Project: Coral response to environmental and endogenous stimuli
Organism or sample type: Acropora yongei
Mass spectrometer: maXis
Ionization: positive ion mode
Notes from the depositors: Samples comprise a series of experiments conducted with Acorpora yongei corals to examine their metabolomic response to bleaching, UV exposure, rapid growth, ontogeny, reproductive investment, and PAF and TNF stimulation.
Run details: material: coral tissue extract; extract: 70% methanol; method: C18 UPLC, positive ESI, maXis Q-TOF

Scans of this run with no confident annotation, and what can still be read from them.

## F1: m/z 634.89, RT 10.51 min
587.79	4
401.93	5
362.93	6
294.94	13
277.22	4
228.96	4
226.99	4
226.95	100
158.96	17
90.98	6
Likely inorganic or metal-containing ion.

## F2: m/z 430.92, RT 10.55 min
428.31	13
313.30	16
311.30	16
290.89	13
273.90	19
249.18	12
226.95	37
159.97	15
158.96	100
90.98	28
Likely inorganic or metal-containing ion. This scan alone may not settle the call.

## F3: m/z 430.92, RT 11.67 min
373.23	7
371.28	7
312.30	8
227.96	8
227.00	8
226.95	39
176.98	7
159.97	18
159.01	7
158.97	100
Likely inorganic or metal-containing ion. This scan alone may not settle the call.

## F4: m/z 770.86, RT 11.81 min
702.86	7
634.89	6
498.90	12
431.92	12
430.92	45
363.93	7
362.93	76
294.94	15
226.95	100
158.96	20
Probably not a sample metabolite as such: salt cluster ion, C11H7O18F6Na10+. This scan alone may not settle the call.

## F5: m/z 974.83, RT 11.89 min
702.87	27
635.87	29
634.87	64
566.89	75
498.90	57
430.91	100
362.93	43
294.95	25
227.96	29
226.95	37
Best ion formula, uncertain: C63H108NO6+. This scan alone may not settle the call.

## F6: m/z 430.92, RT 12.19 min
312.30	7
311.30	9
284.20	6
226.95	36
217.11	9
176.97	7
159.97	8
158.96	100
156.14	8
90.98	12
Likely inorganic or metal-containing ion.

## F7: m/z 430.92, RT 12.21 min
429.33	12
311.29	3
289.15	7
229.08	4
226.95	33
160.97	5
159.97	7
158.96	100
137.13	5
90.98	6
Likely inorganic or metal-containing ion.

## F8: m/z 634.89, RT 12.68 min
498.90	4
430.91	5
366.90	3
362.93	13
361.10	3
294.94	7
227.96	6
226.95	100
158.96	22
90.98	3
Likely inorganic or metal-containing ion.

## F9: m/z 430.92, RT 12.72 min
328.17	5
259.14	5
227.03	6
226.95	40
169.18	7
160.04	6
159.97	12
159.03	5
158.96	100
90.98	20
Likely inorganic or metal-containing ion.

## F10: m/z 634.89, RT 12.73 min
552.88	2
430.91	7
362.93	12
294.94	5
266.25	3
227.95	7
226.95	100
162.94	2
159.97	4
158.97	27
Likely inorganic or metal-containing ion. This scan alone may not settle the call.

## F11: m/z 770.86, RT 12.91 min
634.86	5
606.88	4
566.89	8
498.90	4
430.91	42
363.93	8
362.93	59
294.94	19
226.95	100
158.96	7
Probably not a sample metabolite as such: salt cluster ion, C11H7O18F6Na10+.

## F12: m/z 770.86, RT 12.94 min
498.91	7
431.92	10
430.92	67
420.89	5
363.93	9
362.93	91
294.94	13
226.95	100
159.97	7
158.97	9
Probably not a sample metabolite as such: salt cluster ion, C11H7O18F6Na10+.

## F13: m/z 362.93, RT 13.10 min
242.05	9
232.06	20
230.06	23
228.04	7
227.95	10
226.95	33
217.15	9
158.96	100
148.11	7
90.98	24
Likely inorganic or metal-containing ion.

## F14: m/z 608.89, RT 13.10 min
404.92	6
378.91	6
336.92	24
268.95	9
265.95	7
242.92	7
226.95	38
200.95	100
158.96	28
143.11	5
Likely inorganic or metal-containing ion. This scan alone may not settle the call.

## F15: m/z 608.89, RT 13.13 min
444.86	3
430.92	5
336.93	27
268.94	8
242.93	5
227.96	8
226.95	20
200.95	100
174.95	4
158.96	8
Likely inorganic or metal-containing ion.

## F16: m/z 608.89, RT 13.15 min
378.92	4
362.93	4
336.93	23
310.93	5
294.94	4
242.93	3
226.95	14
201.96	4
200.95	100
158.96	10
Likely inorganic or metal-containing ion.

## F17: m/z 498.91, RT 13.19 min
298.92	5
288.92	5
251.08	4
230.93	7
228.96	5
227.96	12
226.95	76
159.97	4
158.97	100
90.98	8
Likely inorganic or metal-containing ion.

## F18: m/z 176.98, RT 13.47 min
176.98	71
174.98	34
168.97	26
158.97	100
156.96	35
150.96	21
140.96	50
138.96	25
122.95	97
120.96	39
Likely inorganic or metal-containing ion. This scan alone may not settle the call.

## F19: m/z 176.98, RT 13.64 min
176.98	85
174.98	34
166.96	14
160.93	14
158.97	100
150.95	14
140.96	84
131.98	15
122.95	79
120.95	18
Likely inorganic or metal-containing ion.
